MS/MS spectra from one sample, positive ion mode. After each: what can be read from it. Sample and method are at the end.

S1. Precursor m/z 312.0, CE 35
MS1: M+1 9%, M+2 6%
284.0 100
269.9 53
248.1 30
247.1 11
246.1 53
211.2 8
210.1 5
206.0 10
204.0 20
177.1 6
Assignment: Likely inorganic or metal-containing ion. This scan alone may not settle the call. RT 55.3 min.

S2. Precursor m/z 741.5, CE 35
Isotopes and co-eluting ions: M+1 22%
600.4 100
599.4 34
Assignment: Tentative composition C41H75NO8P+. The selected precursor is its M+1 isotope peak. RT 48.7 min.

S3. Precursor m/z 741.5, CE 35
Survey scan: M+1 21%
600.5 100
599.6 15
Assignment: Tentative composition C41H75NO8P+. The selected precursor is its M+1 isotope peak. RT 49.0 min.

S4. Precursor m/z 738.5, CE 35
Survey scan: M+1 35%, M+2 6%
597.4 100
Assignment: Tentative composition C41H73NO8P+. This scan alone may not settle the call. RT 49.6 min.

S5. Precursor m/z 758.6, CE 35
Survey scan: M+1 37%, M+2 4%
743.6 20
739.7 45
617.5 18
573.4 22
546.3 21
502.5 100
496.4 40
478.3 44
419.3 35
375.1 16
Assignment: Tentative composition C42H81NO8P+. RT 45.6 min.

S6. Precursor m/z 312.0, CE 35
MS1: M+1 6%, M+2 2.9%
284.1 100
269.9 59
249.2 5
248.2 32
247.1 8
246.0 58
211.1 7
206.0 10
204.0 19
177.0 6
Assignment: Likely inorganic or metal-containing ion. This scan alone may not settle the call. RT 55.1 min.

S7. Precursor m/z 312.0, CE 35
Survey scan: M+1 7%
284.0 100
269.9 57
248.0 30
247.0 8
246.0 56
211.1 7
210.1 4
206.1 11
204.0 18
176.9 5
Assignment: Likely inorganic or metal-containing ion. This scan alone may not settle the call. RT 55.2 min.

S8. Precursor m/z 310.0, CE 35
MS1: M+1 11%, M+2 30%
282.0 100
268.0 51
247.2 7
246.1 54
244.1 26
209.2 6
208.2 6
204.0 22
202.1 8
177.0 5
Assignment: Likely inorganic or metal-containing ion. This scan alone may not settle the call. RT 55.1 min.

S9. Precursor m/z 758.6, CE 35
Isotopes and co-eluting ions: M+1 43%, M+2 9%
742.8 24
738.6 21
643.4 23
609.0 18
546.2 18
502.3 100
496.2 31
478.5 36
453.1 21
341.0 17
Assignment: Tentative composition C42H81NO8P+. This scan alone may not settle the call. RT 45.6 min.

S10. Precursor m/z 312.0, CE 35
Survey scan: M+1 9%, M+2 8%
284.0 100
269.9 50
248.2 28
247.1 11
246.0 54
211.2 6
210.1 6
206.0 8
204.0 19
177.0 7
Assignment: Likely inorganic or metal-containing ion. This scan alone may not settle the call. RT 55.3 min.

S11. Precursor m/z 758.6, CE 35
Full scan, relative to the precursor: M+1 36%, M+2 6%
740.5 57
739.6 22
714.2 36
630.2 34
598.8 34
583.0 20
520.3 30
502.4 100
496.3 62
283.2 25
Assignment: Tentative composition C42H81NO8P+. RT 46.7 min.

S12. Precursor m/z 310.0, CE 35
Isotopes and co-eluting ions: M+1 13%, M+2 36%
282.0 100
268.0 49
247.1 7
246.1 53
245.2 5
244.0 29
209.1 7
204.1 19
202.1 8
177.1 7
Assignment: Likely inorganic or metal-containing ion. This scan alone may not settle the call. RT 55.3 min.

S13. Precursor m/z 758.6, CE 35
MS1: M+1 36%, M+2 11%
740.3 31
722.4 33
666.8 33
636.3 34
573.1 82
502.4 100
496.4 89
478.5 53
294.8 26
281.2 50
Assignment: Tentative composition C42H81NO8P+. RT 46.1 min.

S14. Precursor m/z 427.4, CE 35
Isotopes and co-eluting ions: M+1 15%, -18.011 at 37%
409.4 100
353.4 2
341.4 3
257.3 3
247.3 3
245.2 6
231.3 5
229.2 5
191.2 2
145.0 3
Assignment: Tentative composition C30H51O+. This scan alone may not settle the call. RT 47.9 min.

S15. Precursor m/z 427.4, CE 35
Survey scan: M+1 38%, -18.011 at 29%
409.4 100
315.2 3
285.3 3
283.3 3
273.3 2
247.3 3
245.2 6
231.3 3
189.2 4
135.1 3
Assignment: Tentative composition C30H51O+. This scan alone may not settle the call. RT 47.7 min.

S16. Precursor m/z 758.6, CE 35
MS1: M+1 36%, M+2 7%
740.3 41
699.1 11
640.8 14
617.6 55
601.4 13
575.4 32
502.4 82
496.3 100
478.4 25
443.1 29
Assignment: Tentative composition C42H81NO8P+. RT 46.2 min.

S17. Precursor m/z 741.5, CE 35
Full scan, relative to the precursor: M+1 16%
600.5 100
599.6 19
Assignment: Tentative composition C41H75NO8P+. The selected precursor is its M+1 isotope peak. RT 48.8 min.

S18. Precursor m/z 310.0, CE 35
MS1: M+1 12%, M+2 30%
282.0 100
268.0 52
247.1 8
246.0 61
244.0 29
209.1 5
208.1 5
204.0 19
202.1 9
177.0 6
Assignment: Likely inorganic or metal-containing ion. This scan alone may not settle the call. RT 55.3 min.

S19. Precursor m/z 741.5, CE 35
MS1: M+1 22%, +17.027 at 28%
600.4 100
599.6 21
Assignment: Tentative composition C41H75NO8P+. The selected precursor is its M+1 isotope peak. RT 46.6 min.

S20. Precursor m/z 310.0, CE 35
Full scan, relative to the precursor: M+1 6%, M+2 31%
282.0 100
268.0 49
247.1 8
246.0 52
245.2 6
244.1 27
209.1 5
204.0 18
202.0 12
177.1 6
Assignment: Likely inorganic or metal-containing ion. This scan alone may not settle the call. RT 55.1 min.

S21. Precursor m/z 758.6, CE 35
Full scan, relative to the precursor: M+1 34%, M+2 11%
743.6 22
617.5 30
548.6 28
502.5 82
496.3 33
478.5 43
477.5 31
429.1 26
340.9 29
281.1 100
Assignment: Tentative composition C42H81NO8P+. RT 49.8 min.

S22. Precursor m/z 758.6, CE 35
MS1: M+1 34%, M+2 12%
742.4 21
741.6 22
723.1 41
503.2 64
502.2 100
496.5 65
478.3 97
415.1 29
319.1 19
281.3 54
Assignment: Tentative composition C42H81NO8P+. RT 48.1 min.

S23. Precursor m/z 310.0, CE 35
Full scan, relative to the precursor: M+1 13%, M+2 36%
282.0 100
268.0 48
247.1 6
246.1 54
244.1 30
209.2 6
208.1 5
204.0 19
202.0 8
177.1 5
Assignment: Likely inorganic or metal-containing ion. This scan alone may not settle the call. RT 55.2 min.

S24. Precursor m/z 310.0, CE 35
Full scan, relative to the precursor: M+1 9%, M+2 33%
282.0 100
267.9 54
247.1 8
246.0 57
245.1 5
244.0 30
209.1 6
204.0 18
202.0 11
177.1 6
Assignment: Likely inorganic or metal-containing ion. This scan alone may not settle the call. RT 55.1 min.

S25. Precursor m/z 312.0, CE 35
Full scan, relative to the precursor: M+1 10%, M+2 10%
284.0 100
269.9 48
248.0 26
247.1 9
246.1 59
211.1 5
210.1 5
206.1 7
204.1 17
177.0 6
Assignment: Likely inorganic or metal-containing ion. This scan alone may not settle the call. RT 55.3 min.

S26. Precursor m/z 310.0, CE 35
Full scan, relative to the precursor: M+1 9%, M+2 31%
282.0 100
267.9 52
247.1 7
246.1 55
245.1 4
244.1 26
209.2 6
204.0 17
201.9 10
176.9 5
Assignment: Likely inorganic or metal-containing ion. This scan alone may not settle the call. RT 55.2 min.

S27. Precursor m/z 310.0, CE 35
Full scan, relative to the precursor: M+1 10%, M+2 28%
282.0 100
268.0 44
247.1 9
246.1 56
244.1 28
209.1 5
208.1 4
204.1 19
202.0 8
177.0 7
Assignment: Likely inorganic or metal-containing ion. This scan alone may not settle the call. RT 55.3 min.

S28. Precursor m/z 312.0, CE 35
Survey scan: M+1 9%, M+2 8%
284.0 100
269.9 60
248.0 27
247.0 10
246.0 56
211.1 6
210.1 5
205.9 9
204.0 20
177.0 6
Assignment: Likely inorganic or metal-containing ion. This scan alone may not settle the call. RT 55.2 min.

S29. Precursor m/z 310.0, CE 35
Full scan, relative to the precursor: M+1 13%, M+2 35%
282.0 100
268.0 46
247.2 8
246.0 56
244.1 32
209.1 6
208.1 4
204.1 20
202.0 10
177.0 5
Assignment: Likely inorganic or metal-containing ion. This scan alone may not settle the call. RT 55.3 min.

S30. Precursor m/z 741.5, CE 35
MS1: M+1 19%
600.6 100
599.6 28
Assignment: Tentative composition C41H75NO8P+. The selected precursor is its M+1 isotope peak. RT 48.9 min.

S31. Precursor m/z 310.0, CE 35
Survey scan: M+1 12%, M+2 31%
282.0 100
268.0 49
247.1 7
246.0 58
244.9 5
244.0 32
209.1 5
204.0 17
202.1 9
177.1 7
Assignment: Likely inorganic or metal-containing ion. This scan alone may not settle the call. RT 55.2 min.

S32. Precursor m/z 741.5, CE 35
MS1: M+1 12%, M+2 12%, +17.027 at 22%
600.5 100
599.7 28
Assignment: Tentative composition C41H75NO8P+. The selected precursor is its M+1 isotope peak. RT 46.5 min.

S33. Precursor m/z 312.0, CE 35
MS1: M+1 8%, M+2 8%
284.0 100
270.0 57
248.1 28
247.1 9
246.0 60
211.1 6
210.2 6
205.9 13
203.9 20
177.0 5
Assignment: Likely inorganic or metal-containing ion. This scan alone may not settle the call. RT 55.2 min.

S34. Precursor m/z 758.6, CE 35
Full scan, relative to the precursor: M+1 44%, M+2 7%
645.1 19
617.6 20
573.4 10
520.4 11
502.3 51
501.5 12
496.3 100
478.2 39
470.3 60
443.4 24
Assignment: Tentative composition C42H81NO8P+. This scan alone may not settle the call. RT 45.6 min.

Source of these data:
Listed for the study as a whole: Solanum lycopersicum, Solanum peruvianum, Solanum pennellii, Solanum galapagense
MS platform: LTQ-FT (Thermo Fisher Scientific)
Sample metadata: organism: Solanum peruvianum; cultivar: LA3858; tissue: fruit
Project: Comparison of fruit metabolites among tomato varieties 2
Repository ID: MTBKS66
